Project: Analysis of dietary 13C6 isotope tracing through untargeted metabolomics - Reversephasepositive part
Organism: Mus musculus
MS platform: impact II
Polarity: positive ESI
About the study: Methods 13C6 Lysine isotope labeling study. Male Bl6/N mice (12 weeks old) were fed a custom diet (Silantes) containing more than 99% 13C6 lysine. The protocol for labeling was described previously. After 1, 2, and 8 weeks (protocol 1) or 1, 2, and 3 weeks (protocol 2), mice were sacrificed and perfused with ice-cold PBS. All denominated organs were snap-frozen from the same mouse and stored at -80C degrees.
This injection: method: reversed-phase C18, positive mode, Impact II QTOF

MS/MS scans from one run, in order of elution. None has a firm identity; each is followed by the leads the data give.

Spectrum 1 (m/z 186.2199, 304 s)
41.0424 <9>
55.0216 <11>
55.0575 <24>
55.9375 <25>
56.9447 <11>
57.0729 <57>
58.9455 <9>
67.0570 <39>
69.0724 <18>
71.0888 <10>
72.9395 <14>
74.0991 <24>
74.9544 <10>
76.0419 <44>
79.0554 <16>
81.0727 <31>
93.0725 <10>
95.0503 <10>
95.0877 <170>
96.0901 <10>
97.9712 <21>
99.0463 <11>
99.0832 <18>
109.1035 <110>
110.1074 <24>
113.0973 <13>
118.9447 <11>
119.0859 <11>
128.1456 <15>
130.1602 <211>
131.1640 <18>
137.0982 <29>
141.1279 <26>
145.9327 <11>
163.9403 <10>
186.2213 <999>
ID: The ion is C12H28N+.

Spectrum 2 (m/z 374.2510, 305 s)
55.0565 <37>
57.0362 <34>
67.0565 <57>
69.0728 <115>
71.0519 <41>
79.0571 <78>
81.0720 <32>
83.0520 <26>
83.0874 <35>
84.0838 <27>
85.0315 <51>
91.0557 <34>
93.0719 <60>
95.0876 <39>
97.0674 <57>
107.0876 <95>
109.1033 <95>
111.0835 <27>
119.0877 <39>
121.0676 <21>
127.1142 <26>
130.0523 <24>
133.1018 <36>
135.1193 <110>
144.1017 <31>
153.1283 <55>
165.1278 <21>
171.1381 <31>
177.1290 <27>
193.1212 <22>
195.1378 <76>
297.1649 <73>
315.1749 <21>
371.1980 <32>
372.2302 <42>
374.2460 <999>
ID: Fragments with one fitting formula: 133.1018 C10H13+, 91.0557 C7H7+. Often a marker: 91.0557 (benzyl or tropylium); isomers are possible. No formula scored well. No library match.

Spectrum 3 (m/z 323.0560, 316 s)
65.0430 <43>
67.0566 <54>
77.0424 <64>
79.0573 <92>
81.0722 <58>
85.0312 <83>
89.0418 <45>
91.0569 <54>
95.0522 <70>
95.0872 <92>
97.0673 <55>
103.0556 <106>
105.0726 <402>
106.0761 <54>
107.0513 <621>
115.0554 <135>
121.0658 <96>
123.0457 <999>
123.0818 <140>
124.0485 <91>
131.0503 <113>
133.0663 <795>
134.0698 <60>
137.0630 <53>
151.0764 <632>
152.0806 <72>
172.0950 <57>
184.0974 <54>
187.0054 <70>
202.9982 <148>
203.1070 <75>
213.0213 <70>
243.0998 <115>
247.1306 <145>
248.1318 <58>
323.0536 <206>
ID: Best ion formula, uncertain: C15H15O6S+.
Ranked candidates for C15H14O6S [M+H]+: O=S(=O)(O)Oc1ccc(C2COc3cc(O)ccc3C2)cc1, p=15%; something else, p=85%
Peaks: 77.0424 C3H9S+; 89.0418 C4H9S+; 95.0872 C7H11+; 103.0556 C8H7+; 115.0554 C9H7+; 121.0658 C8H9O+; 123.0457 C7H7O2+; 123.0818 C8H11O+; 131.0503 C9H7O+; 133.0663 C9H9O+; 151.0764 C9H11O2+; 203.1070 C13H15O2+
